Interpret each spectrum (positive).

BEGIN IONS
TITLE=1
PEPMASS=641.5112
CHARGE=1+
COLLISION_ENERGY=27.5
56.9666 1
91.9507 5
179.1139 1
303.2281 2 C18H32NaO2+
337.2737 2
339.2906 3
350.9047 1
359.2574 2
361.2752 2
641.5135 100 C39H70NaO5+ (precursor)
END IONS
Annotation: Best ion formula, uncertain: C39H70NaO5+. Class: Glycerolipids. RT = 12.8 min

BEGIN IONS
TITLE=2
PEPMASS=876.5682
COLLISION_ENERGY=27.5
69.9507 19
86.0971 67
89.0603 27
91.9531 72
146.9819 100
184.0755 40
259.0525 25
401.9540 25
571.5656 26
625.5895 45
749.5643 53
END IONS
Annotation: By mass alone: 89.0603 C4H9O2+, 86.0971 C5H12N+. Commonly read as 89.0603 (polyethylene glycol unit), though other structures fit. Formula: undetermined. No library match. RT = 12.6 min

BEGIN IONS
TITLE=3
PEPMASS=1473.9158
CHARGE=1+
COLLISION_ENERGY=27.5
126.0554 21 C6H8NO2+
138.0553 16 C7H8NO2+
144.0662 18 C6H10NO3+
168.0663 8 C8H10NO3+
186.0767 48 C8H12NO4+
204.0873 100 C8H14NO5+
252.2689 5 C17H34N+
264.2694 60 C18H34N+
282.2801 7 C18H36NO+
290.0884 13 C11H16NO8+
308.0985 3
366.1395 6
586.5938 7
588.6088 2
604.6050 17
766.6624 5
END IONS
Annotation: Best ion formula, uncertain: C71H133N4O27+. RT = 12.7 min

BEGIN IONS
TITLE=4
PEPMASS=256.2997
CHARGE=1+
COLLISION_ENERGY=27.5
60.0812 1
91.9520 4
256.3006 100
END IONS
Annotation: Best ion formula, uncertain: C17H38N+. A better scan would help confirm this. RT = 12.7 min

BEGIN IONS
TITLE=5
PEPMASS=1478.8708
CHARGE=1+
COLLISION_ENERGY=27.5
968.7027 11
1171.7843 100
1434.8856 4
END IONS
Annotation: Ion C71H129N3NaO27+, likely [M+Na]+ of C71H129N3O27; structure open. RT = 12.7 min.
Ranked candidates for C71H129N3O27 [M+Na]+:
46% CCCCCCCCCCCCCC=CC(O)C(COC1OC(CO)C(OC2OC(CO)C(OC3OC(CO)C(O)C(O)C3NC(C)=O)C(OC3(C(=O)O)CC(O)C(NC(=O)CO)C(C(O)C(O)CO)O3)C2O)C(O)C1O)NC(=O)CCCCCCCCCCCCCCCCCCCCC
54% other

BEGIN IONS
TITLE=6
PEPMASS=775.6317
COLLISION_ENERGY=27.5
86.0967 5 C5H12N+
91.9505 6
146.9822 2
184.0739 100 C5H15NO4P+
185.0779 26
186.0784 17
309.2792 2
482.8766 2
END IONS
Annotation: Likely the lipid SM 38:1;O3 (C43H88N2O7P, [M]+). RT = 12.8 min

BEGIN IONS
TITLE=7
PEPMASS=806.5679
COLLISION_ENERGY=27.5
86.0968 6 C5H12N+
91.9485 5
91.9548 5
146.9822 4
184.0740 100 C5H15NO4P+
185.0775 4
186.0789 3
309.2785 3
712.7238 2
END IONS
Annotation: Lipid PC 38:6 (C46H80NO8P, [M+H]+); chains and positions are not fixed. A better scan would help confirm this. RT = 12.8 min

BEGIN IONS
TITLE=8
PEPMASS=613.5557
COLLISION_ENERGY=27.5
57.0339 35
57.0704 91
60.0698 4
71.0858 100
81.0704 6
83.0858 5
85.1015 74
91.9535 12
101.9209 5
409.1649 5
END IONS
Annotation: Formula candidates: C41H73O3+, score 0.85. If right, neutral C41H72O3, [M+H]+. If C41H73O3+: assigned ions: 85.1015 C6H13+, 83.0858 C6H11+, 81.0704 C6H9+, 71.0858 C5H11+, 57.0704 C4H9+, 57.0339 C3H5O+. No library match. RT = 12.8 min

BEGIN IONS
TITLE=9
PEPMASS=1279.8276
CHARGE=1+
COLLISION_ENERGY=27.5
91.9479 20
91.9541 29
194.9989 8
218.1213 8
223.2429 8 C16H31+
261.3282 11
264.2694 100 C18H34N+
268.0129 10
282.2802 21 C18H36NO+
294.2227 11 C21H28N+
876.0522 11
1065.8436 10
END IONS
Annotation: Ion C65H119N2O22+, likely [M+H]+ of C65H118N2O22; structure open. A better scan would help confirm this. RT = 12.7 min.
Ranked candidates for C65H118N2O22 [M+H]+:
11% CCCCCCCCC=CCCCCCCCCCCCCCC(=O)NC(COC1OC(CO)C(OC2OC(CO)C(O)C(OC3(C(=O)O)CC(O)C(NC(=O)CO)C(C(O)C(O)CO)O3)C2O)C(O)C1O)C(O)C=CCCCCCCCCCCCCC
89% other

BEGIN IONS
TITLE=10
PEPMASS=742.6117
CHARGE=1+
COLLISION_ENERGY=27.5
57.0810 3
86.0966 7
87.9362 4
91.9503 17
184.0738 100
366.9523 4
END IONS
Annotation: By mass alone: 86.0966 C5H12N+. Formula candidates: C43H85NO6P+, score 0.36. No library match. RT = 12.7 min

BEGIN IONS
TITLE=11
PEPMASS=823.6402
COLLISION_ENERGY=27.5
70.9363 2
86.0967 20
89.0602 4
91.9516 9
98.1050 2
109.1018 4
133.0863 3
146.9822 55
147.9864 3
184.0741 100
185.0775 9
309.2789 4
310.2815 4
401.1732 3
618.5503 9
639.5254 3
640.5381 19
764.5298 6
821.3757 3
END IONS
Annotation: Likely the lipid PC O-40:5 (C48H88NO7P, [M+H]+). The selected precursor is its M+1 isotope peak. The spectrum may be mixed. RT = 12.7 min

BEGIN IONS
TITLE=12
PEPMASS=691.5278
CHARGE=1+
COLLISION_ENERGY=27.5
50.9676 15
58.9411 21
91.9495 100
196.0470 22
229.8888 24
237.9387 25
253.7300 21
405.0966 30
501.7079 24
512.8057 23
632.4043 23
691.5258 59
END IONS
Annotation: Reads as inorganic or metal-containing ion. RT = 12.7 min

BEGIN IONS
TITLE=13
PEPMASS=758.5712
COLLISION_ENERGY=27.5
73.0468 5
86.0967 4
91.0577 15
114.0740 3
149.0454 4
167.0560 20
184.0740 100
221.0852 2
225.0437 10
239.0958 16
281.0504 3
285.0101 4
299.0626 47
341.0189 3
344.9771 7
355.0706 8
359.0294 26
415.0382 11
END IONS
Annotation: Ion C42H81NO8P+, likely [M+H]+ of C42H80NO8P; structure open. The spectrum may be mixed. RT = 12.7 min

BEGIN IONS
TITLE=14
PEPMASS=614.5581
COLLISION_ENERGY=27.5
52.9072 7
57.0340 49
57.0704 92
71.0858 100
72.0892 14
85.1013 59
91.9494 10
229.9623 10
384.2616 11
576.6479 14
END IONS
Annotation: By mass alone: 85.1013 C6H13+, 71.0858 C5H11+, 57.0704 C4H9+, 57.0340 C3H5O+. Formula: undetermined. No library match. RT = 12.8 min

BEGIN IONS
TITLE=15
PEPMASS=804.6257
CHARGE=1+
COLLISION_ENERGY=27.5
86.0968 5 C5H12N+
91.9492 4
146.9822 2
184.0740 100 C5H15NO4P+
621.4859 3
END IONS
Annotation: Best ion formula, uncertain: C48H87NO6P+. Another ion of the same compound would help confirm this. RT = 12.7 min

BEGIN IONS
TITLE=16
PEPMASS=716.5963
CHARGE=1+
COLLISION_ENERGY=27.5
86.0967 3
91.9531 6
184.0740 100 C5H15NO4P+
END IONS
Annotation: Likely the lipid PC O-33:0 (C41H84NO7P, [M+H-H2O]+). RT = 12.8 min

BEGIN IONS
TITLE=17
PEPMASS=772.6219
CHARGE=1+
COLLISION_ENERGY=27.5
86.0966 4
184.0740 100 C5H15NO4P+
END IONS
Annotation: Ion C44H87NO7P+, likely [M+H]+ of C44H86NO7P; structure open. Class: Glycerophospholipids. RT = 12.8 min

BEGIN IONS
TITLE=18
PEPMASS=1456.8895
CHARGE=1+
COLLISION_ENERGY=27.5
126.0553 24 C6H8NO2+
127.0395 2
138.0554 20 C7H8NO2+
144.0660 23 C6H10NO3+
168.0663 9 C8H10NO3+
186.0768 55 C8H12NO4+
204.0874 100 C8H14NO5+
252.2697 5 C17H34N+
264.2693 77 C18H34N+
282.2798 10 C18H36NO+
290.0874 14 C11H16NO8+
308.0980 4 C11H18NO9+
340.3584 3
366.1402 4
586.5943 7
604.6052 16
766.6544 3
END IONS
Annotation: Ion C71H130N3O27+, likely [M+H]+ of C71H129N3O27; structure open. Class: Sphingolipids. RT = 12.7 min.
Ranked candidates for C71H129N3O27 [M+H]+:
46% CCCCCCCCCCCCCC=CC(O)C(COC1OC(CO)C(OC2OC(CO)C(OC3OC(CO)C(O)C(O)C3NC(C)=O)C(OC3(C(=O)O)CC(O)C(NC(=O)CO)C(C(O)C(O)CO)O3)C2O)C(O)C1O)NC(=O)CCCCCCCCCCCCCCCCCCCCC
54% other

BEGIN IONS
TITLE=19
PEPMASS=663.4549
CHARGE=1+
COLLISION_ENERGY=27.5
55.0294 9
79.9359 8
91.9529 25
139.0578 9
178.9354 9
398.2845 9
439.2025 19 C26H32O4P+
451.4521 10
495.2679 100 C30H40O4P+ (C12H24 lost)
551.3292 32 C34H48O4P+ (C8H16 lost)
END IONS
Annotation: Likely Tris(2,4-di-tert-butylphenyl)phosphate, CC(C)(C)c1ccc(OP(=O)(Oc2ccc(C(C)(C)C)cc2C(C)(C)C)Oc2ccc(C(C)(C)C)cc2C(C)(C)C)c(C(C)(C)C)c1 or a close isomer (C42H63O4P, [M+H]+). RT = 12.7 min.
Ranked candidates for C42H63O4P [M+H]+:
37% Tris(2,4-di-tert-butylphenyl)phosphate, CC(C)(C)c1ccc(OP(=O)(Oc2ccc(C(C)(C)C)cc2C(C)(C)C)Oc2ccc(C(C)(C)C)cc2C(C)(C)C)c(C(C)(C)C)c1
4% tris(3,5-ditert-butylphenyl) phosphate, CC(C)(C)c1cc(OP(=O)(Oc2cc(C(C)(C)C)cc(C(C)(C)C)c2)Oc2cc(C(C)(C)C)cc(C(C)(C)C)c2)cc(C(C)(C)C)c1
59% other

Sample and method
Species: Mus musculus
MS platform: Thermo Q Exactive Orbitrap
Medium: control diet
Treatment: vehicle
Material: blood plasma
Sample metadata: chromatography: Reversed phase; Thermo Acclaim C30 (150 x 2.1mm,3um); sample source: Plasma; diet: ctrl
Dataset: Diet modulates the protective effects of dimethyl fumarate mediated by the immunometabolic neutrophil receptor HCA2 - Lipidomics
